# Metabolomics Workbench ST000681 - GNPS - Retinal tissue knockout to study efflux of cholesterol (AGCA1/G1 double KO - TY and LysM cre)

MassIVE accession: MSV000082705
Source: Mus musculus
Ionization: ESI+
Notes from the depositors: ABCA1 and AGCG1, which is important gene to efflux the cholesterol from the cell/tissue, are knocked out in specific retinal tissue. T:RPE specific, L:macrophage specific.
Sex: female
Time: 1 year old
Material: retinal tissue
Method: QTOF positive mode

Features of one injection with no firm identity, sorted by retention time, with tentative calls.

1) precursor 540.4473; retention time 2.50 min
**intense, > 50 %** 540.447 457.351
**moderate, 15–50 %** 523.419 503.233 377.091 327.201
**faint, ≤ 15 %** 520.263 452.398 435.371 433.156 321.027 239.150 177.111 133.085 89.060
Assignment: Tentative composition C28H62NO8+. This scan alone may not settle the call.

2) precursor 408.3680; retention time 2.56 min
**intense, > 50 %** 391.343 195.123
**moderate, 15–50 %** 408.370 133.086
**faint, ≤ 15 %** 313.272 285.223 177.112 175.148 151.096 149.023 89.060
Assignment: Tentatively 2-[2-[2-(2-tetradecoxyethoxy)ethoxy]ethoxy]ethanol, CCCCCCCCCCCCCCOCCOCCOCCOCCO or a related isomer (C22H46O5, [M+NH4]+).
Fragment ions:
- 408.370 C22H50NO5+ precursor
- 391.343 C22H47O5+ (loss of NH3)
- 195.123 C8H19O5+
Chance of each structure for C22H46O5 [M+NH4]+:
- 2-[2-[2-(2-tetradecoxyethoxy)ethoxy]ethoxy]ethanol, CCCCCCCCCCCCCCOCCOCCOCCOCCO 0.51
- not listed 0.49

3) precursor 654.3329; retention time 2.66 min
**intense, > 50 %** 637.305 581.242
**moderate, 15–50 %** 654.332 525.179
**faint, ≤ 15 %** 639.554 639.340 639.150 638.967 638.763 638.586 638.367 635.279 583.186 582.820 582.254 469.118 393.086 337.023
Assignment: [M+NH4]+ of C33H50O8P2; best candidate, uncertain: CC(C)(C)c1ccc(OP2(=O)OCC3(CO2)COP(=O)(Oc2ccc(C(C)(C)C)cc2C(C)(C)C)OC3)c(C(C)(C)C)c1.
Fragment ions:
- 654.332 C33H54NO8P2+ precursor
- 637.305 C33H51O8P2+ (loss of NH3)
- 581.242 C29H43O8P2+ (loss of C4H11N)
- 525.179 C25H35O8P2+
- 469.118 C21H27O8P2+
- 393.086 C15H23O8P2+
- 337.023 C11H15O8P2+
Chance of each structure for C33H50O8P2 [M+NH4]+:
- CC(C)(C)c1ccc(OP2(=O)OCC3(CO2)COP(=O)(Oc2ccc(C(C)(C)C)cc2C(C)(C)C)OC3)c(C(C)(C)C)c1 0.52
- not listed 0.48

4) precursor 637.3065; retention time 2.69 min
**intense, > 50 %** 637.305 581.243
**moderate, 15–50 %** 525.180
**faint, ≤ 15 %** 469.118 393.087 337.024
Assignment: Tentative composition C33H51O8P2+. This ion alone may not settle the call.
Fragment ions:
- 637.305 C33H51O8P2+ precursor
- 581.243 C29H43O8P2+ (loss of C4H8)
- 525.180 C25H35O8P2+
- 469.118 C21H27O8P2+
- 393.087 C15H23O8P2+

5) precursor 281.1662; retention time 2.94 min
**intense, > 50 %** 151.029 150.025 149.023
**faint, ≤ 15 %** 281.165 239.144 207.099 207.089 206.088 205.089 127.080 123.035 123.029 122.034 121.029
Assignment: Tentative composition C16H23O4+. The selected precursor is its M+2 isotope peak.

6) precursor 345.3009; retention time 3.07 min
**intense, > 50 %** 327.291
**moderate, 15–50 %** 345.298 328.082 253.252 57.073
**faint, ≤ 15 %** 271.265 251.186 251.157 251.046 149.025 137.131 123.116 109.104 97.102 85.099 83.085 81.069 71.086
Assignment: Tentatively the lipid MG 17:0 (C20H40O4, [M+H]+). This scan alone may not settle the call.
Fragment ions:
- 345.298 C20H41O4+ precursor
- 327.291 C20H39O3+ (loss of H2O)
- 253.252 C17H33O+ (loss of C3H8O3)
- 123.116 C9H15+
- 97.102 C7H13+
- 83.085 C6H11+
- 81.069 C6H9+
- 71.086 C5H11+

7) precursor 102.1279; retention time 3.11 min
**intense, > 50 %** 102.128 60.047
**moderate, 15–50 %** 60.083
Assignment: Tentative composition C6H16N+. Some main peaks are unassigned, so the spectrum may be mixed.

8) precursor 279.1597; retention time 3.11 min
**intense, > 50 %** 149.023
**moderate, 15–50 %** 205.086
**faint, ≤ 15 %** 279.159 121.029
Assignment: Tentatively Dibutyl phthalate, CCCCOC(=O)c1ccccc1C(=O)OCCCC or a related isomer (C16H22O4, [M+H]+).
Fragment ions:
- 279.159 C16H23O4+ precursor
- 205.086 C12H13O3+ (loss of C4H10O)
- 149.023 C8H5O3+
- 121.029 C7H5O2+
Chance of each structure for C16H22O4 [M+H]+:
- Octyl hydrogen phthalate, CCCCCCCCOC(=O)c1ccccc1C(=O)O 0.30
- Dibutyl phthalate, CCCCOC(=O)c1ccccc1C(=O)OCCCC 0.14
- Diisobutyl phthalate, CC(C)COC(=O)c1ccccc1C(=O)OCC(C)C 0.06
- not listed 0.50

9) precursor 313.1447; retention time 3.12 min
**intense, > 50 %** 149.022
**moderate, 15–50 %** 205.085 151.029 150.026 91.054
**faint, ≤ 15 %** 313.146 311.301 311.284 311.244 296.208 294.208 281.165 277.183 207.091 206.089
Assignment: Likely Benzyl butyl phthalate, CCCCOC(=O)c1ccccc1C(=O)OCc1ccccc1 or a close isomer (C19H20O4, [M+H]+). Likely class: Benzene and substituted derivatives.
Fragment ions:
- 313.146 C19H21O4+ precursor
- 205.085 C12H13O3+
- 149.022 C8H5O3+
- 91.054 C7H7+
Chance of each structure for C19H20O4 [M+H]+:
- Benzyl butyl phthalate, CCCCOC(=O)c1ccccc1C(=O)OCc1ccccc1 0.19
- 1-O-butyl 2-O-(3-methylphenyl) benzene-1,2-dicarboxylate, CCCCOC(=O)c1ccccc1C(=O)Oc1cccc(C)c1 0.06
- 1-O-butyl 2-O-(2-methylphenyl) benzene-1,2-dicarboxylate, CCCCOC(=O)c1ccccc1C(=O)Oc1ccccc1C 0.03
- not listed 0.72

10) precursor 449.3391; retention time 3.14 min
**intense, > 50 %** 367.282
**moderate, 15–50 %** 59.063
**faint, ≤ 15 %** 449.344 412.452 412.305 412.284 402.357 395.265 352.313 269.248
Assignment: Ranked ion formulas (unconfirmed): C26H45N2O4+ (39% of fragment height).

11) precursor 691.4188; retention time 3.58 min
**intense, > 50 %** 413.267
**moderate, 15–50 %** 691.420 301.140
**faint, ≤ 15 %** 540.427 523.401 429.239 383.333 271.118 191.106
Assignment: C40H60NaO8+; most likely C40H60O8 as [M+Na]+. No structure assigned.
Fragment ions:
- 691.420 C40H60NaO8+ precursor
- 523.401 C31H55O6+
- 429.239 C27H34NaO3+
- 301.140 C16H22NaO4+
Chance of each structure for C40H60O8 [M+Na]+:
- CCC(C)C(=O)c1c(O)c(CC=C(C)C)c(O)c(C(CCCCC(C)C)c2c(O)c(CC=C(C)C)c(O)c(C(O)C(C)CC)c2O)c1O (in silico) 0.14
- not listed 0.86

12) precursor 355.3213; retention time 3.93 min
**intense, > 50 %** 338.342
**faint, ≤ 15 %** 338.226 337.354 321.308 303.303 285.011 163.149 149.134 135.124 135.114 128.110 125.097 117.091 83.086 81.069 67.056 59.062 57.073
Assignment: Tentative composition C22H43O3+. Some main peaks are unassigned, so the spectrum may be mixed.

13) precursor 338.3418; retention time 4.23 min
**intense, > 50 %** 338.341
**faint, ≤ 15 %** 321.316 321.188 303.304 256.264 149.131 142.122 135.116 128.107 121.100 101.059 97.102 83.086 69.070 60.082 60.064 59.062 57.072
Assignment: Composition C22H44NO+; not identified further. Likely class: Fatty Acyls.
Fragment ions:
- 338.341 C22H44NO+ precursor
- 321.316 C22H41O+ (loss of NH3)
- 303.304 C22H39+ (loss of H2O + NH3)
- 256.264 C16H34NO+ (loss of C6H10)
- 149.131 C11H17+
- 142.122 C8H16NO+
- 128.107 C7H14NO+
- 121.100 C9H13+
- 97.102 C7H13+
- 83.086 C6H11+
- 69.070 C5H9+

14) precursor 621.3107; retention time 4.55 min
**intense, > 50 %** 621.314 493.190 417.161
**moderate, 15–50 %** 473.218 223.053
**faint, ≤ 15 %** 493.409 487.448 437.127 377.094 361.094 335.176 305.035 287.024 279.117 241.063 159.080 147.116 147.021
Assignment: C33H51O7P2+; most likely C33H50O7P2 as [M+H]+. No structure assigned. This scan alone may not settle the call.
Fragment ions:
- 621.314 C33H51O7P2+ precursor
- 493.190 C25H35O6P2+
- 417.161 C19H31O6P2+
- 361.094 C15H23O6P2+
- 287.024 C11H13O5P2+
- 241.063 C11H14O4P+
- 159.080 C11H11O+
Chance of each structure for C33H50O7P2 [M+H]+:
- CC(C)(C)c1ccc(OP2OCC3(CO2)COP(=O)(Oc2ccc(C(C)(C)C)cc2C(C)(C)C)OC3)c(C(C)(C)C)c1 0.26
- CC(C)(C)c1ccc(OP2(=O)OCC3(CO2)COP(=O)(c2ccc(C(C)(C)C)cc2C(C)(C)C)OC3)c(C(C)(C)C)c1 (in silico) 0.03
- not listed 0.71

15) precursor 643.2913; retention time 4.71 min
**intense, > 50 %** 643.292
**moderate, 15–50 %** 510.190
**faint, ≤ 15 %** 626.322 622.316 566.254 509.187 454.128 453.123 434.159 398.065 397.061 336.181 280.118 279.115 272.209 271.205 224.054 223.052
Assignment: C33H50NaO7P2+; most likely C33H50O7P2 as [M+Na]+. No structure assigned. This ion alone may not settle the call.
Fragment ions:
- 643.292 C33H50NaO7P2+ precursor
- 509.187 C25H35O7P2+
- 453.123 C21H27O7P2+
- 397.061 C17H19O7P2+
- 271.205 C19H27O+

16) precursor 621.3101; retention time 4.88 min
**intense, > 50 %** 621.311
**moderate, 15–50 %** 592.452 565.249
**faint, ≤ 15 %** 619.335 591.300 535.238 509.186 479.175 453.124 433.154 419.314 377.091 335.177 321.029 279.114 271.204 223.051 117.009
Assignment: C33H51O7P2+; most likely C33H50O7P2 as [M+H]+. No structure assigned. This scan alone may not settle the call.
Fragment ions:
- 621.311 C33H51O7P2+ precursor
- 591.300 C32H49O6P2+ (loss of CH2O)
- 565.249 C29H43O7P2+ (loss of C4H8)
- 535.238 C28H41O6P2+ (loss of C5H10O)
- 509.186 C25H35O7P2+
- 453.124 C21H27O7P2+
- 419.314 C26H43O4+
- 377.091 C15H23O7P2+
- 279.114 C15H20O3P+
- 271.204 C19H27O+
Chance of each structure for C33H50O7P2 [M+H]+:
- CC(C)(C)c1ccc(OP2OCC3(CO2)COP(=O)(Oc2ccc(C(C)(C)C)cc2C(C)(C)C)OC3)c(C(C)(C)C)c1 0.29
- CC(C)(C)c1ccc(OP2(=O)OCC3(CO2)COP(=O)(c2ccc(C(C)(C)C)cc2C(C)(C)C)OC3)c(C(C)(C)C)c1 (in silico) 0.03
- not listed 0.68

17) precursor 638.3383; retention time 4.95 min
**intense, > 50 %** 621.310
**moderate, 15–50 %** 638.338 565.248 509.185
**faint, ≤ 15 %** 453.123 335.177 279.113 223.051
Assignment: Tentative composition C33H54NO7P2+.
Fragment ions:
- 638.338 C33H54NO7P2+ precursor
- 621.310 C33H51O7P2+ (loss of NH3)
- 565.248 C29H43O7P2+ (loss of C4H11N)
- 509.185 C25H35O7P2+
- 453.123 C21H27O7P2+
Chance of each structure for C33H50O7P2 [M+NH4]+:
- CC(C)(C)c1ccc(OP2OCC3(CO2)COP(=O)(Oc2ccc(C(C)(C)C)cc2C(C)(C)C)OC3)c(C(C)(C)C)c1 0.39
- not listed 0.61

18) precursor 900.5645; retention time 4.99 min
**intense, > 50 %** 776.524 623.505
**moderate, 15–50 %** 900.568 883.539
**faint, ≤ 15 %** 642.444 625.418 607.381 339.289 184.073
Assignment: Tentative composition C47H83NO13P+. This scan alone may not settle the call.
Fragment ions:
- 900.568 C47H83NO13P+ precursor
- 339.289 C21H39O3+
- 184.073 C5H15NO4P+

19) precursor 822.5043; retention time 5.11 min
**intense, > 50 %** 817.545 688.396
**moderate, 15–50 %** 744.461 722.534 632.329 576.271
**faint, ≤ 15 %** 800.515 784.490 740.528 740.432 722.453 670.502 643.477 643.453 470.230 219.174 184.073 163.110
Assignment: Tentative composition C48H69N3NaO7+. This ion alone may not settle the call.
Fragment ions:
- 632.329 C34H47N3NaO7+
- 219.174 C15H23O+
- 184.073 C10H11NNaO+

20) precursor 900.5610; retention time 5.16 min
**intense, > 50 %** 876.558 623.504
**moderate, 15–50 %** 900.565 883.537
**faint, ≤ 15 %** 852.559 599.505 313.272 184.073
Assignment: Tentative composition C47H83NO13P+.
Fragment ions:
- 900.565 C47H83NO13P+ precursor
- 883.537 C47H80O13P+ (loss of NH3)
- 599.505 C39H67O4+
- 184.073 C5H15NO4P+

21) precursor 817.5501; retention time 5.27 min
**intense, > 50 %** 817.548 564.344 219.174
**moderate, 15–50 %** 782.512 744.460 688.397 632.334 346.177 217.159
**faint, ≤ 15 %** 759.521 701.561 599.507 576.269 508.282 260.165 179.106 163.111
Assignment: C48H73N4O7+; most likely C48H69N3O7 as [M+NH4]+. No structure assigned. Likely class: Benzene and substituted derivatives.
Fragment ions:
- 817.548 C48H73N4O7+ precursor
- 782.512 C48H68N3O6+ (loss of H2O + NH3)
- 744.460 C44H62N3O7+ (loss of C4H11N)
- 688.397 C40H54N3O7+
- 632.334 C36H46N3O7+
- 564.344 C33H46N3O5+
- 346.177 C18H24N3O4+
- 260.165 C16H22NO2+
- 219.174 C15H23O+
- 217.159 C15H21O+
Chance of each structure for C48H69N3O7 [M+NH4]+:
- CC(C)(C)c1cc(Cn2c(=O)n(Cc3cc(C(C)(C)C)c(O)c(C(C)(C)C)c3)c(=O)n(C(O)c3cc(C(C)(C)C)c(O)c(C(C)(C)C)c3)c2=O)cc(C(C)(C)C)c1O (in silico) 0.12
- CC(C)(C)c1cc(Cn2c(=O)n(Cc3cc(C(C)(C)C)c(O)c(C(C)(C)C)c3)c(=O)n(Cc3cc(C(C)(C)C)c(O)c(C(C)(C)CO)c3)c2=O)cc(C(C)(C)C)c1O (in silico) 0.04
- not listed 0.84

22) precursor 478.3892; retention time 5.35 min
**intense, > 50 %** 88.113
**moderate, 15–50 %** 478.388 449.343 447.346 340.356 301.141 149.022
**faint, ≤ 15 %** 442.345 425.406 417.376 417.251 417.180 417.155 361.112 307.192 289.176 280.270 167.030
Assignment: Tentative composition C29H52NO4+.
Fragment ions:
- 478.388 C29H52NO4+ precursor
- 447.346 C28H47O4+ (loss of CH5N)
- 340.356 C22H46NO+
- 149.022 C8H5O3+
- 88.113 C5H14N+

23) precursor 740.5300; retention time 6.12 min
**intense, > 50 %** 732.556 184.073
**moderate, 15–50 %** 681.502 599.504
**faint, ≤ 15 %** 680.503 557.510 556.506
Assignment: Composition C41H75NO8P+; not identified further.

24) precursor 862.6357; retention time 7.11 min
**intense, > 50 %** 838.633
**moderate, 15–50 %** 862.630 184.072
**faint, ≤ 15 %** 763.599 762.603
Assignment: Tentative composition C50H89NO8P+.

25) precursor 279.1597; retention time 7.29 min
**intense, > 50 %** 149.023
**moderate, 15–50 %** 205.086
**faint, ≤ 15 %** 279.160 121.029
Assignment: Tentatively Dibutyl phthalate, CCCCOC(=O)c1ccccc1C(=O)OCCCC or a related isomer (C16H22O4, [M+H]+).
Fragment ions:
- 279.160 C16H23O4+ precursor
- 205.086 C12H13O3+ (loss of C4H10O)
- 149.023 C8H5O3+
- 121.029 C7H5O2+
Chance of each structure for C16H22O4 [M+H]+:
- Octyl hydrogen phthalate, CCCCCCCCOC(=O)c1ccccc1C(=O)O 0.30
- Dibutyl phthalate, CCCCOC(=O)c1ccccc1C(=O)OCCCC 0.16
- Diisobutyl phthalate, CC(C)COC(=O)c1ccccc1C(=O)OCC(C)C 0.06
- Butyl isobutyl phthalate, CCCCOC(=O)c1ccccc1C(=O)OCC(C)C 0.03
- not listed 0.45
